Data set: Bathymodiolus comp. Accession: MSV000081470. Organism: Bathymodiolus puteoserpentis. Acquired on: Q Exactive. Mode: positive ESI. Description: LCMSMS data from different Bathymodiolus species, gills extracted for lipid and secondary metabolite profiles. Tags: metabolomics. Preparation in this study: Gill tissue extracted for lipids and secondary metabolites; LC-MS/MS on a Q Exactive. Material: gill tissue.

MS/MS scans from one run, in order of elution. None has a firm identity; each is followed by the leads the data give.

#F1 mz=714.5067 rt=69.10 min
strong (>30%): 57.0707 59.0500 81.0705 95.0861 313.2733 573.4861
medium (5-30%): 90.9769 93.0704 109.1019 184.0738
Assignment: The ion is C39H73NO8P+. Class: Glycerophospholipids.
Peak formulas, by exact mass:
m/z 184.0738 C5H15NO4P+
m/z 109.1019 C8H13+
m/z 95.0861 C7H11+
m/z 93.0704 C7H9+
m/z 81.0705 C6H9+
m/z 59.0500 C3H7O+
m/z 57.0707 C4H9+

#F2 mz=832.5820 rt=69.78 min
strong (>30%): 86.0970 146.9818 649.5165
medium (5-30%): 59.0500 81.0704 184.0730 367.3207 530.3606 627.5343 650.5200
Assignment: Ion C46H84NNaO8P+, likely [M+Na]+ of C46H84NO8P; structure open. Class: Glycerophospholipids.
Peak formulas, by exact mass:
m/z 627.5343 C39H72NaO4+
m/z 367.3207 C23H43O3+
m/z 146.9818 C2H5NaO4P+
m/z 86.0970 C5H12N+
m/z 81.0704 C6H9+
m/z 59.0500 C3H7O+

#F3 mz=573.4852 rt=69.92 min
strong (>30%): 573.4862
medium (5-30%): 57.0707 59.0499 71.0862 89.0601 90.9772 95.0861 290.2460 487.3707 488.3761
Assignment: By mass alone: 95.0861 C7H11+, 89.0601 C4H9O2+, 71.0862 C5H11+. No formula scored well. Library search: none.

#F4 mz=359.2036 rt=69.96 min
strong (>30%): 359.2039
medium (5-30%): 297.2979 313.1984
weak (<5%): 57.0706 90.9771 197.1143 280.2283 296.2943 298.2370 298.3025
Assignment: Precursor loses CH2O2 to 313.1984. By mass alone: 57.0706 C4H9+. No formula scored well. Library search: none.

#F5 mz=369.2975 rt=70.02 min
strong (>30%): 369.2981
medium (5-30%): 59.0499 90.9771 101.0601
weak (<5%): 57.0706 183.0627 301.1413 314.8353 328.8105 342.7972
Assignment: By mass alone: 101.0601 C5H9O2+, 57.0706 C4H9+. No formula scored well. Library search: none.

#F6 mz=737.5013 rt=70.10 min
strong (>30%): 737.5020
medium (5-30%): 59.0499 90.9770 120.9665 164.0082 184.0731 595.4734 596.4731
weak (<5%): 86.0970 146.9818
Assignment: By mass alone: 86.0970 C5H12N+. No formula scored well. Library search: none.

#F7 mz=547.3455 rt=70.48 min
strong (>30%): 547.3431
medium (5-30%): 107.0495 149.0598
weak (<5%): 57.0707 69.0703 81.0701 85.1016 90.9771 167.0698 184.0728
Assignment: By mass alone: 107.0495 C7H7O+, 85.1016 C6H13+, 81.0701 C6H9+, 69.0703 C5H9+. No formula scored well. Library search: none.

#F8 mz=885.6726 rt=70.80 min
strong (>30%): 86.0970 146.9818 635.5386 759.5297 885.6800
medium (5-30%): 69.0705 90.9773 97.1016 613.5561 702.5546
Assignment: By mass alone: 97.1016 C7H13+, 86.0970 C5H12N+, 69.0705 C5H9+. No formula scored well. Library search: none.

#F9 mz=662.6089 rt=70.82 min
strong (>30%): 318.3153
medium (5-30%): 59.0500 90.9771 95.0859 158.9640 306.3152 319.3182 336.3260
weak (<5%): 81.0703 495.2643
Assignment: The ion is C42H80NO4+.

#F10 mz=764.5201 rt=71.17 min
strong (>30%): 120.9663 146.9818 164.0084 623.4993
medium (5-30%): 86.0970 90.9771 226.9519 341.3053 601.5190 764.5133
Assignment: Tentative composition C41H76NNaO8P+.

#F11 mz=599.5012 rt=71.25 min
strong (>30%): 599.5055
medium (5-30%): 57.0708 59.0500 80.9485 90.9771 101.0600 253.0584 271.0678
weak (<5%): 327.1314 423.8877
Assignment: By mass alone: 101.0600 C5H9O2+. No formula scored well. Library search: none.

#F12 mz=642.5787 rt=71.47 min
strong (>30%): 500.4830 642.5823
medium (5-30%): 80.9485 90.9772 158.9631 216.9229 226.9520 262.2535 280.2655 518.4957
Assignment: No formula scored well. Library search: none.

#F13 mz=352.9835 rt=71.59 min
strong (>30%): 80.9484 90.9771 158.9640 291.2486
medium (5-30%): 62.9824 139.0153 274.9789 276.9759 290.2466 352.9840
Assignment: Likely inorganic or metal-containing ion.

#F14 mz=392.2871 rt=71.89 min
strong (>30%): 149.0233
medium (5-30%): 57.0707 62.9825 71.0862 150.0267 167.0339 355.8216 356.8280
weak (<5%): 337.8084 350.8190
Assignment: By mass alone: 149.0233 C8H5O3+, 71.0862 C5H11+. No formula scored well. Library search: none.

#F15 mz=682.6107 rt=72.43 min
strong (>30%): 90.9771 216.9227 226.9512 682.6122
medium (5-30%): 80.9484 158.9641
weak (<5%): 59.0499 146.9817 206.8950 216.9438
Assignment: Likely inorganic or metal-containing ion.

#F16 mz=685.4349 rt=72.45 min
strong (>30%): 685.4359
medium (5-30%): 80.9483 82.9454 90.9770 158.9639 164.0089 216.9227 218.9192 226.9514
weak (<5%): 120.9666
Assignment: No formula scored well. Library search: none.

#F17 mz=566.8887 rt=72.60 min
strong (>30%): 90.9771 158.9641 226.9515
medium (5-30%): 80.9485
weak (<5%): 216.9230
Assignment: Likely inorganic or metal-containing ion.

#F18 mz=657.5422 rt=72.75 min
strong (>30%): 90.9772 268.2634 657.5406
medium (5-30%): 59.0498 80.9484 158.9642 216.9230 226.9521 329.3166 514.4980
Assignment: By mass alone: 59.0498 C3H7O+. No formula scored well. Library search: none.

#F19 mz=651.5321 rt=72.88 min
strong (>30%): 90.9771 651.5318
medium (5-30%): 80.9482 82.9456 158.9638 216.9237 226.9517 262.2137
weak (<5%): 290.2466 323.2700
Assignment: Likely inorganic or metal-containing ion.

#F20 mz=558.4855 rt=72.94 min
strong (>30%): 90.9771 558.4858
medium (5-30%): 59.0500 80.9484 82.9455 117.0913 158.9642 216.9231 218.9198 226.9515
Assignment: By mass alone: 117.0913 C6H13O2+. No formula scored well. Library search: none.

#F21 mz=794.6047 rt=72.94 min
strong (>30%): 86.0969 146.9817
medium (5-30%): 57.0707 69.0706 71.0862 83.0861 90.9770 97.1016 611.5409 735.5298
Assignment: By mass alone: 97.1016 C7H13+, 86.0969 C5H12N+, 83.0861 C6H11+, 71.0862 C5H11+, 69.0706 C5H9+. No formula scored well. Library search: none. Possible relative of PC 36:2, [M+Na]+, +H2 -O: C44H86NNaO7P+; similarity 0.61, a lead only.

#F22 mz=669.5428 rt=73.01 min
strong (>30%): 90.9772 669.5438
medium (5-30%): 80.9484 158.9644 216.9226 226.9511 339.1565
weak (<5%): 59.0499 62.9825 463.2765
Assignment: Likely inorganic or metal-containing ion.

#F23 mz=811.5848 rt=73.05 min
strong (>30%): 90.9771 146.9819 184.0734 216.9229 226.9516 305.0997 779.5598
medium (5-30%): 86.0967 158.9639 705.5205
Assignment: Precursor loses CH4O to 779.5598. By mass alone: 86.0967 C5H12N+. No formula scored well. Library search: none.

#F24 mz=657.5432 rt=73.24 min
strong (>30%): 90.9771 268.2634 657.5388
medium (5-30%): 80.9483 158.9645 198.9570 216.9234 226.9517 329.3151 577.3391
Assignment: No formula scored well. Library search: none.

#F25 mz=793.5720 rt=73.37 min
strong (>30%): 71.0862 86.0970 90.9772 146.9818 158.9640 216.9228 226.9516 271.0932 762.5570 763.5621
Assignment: By mass alone: 86.0970 C5H12N+, 71.0862 C5H11+. No formula scored well. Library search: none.

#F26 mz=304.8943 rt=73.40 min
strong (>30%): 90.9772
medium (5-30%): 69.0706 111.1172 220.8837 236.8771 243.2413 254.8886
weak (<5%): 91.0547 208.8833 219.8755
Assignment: Likely inorganic or metal-containing ion.

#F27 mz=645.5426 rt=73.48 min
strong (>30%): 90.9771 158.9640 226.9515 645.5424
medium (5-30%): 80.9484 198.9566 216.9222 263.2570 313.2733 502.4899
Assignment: Likely inorganic or metal-containing ion.

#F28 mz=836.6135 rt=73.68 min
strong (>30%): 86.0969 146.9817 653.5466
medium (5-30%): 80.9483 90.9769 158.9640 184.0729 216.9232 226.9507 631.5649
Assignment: Ion C46H88NNaO8P+, likely [M+Na]+ of C46H88NO8P; structure open. Class: Glycerophospholipids.
Peak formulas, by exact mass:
m/z 631.5649 C39H76NaO4+
m/z 146.9817 C2H5NaO4P+
m/z 86.0969 C5H12N+

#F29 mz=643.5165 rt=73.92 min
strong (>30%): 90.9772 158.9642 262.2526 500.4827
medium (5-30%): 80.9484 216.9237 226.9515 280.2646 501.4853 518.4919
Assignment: Tentative composition C36H72N2O5P+. This spectrum alone may not be enough to confirm it.

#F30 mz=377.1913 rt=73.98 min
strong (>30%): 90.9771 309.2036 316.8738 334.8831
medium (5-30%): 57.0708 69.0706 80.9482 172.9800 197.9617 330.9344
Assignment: By mass alone: 69.0706 C5H9+. No formula scored well. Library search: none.
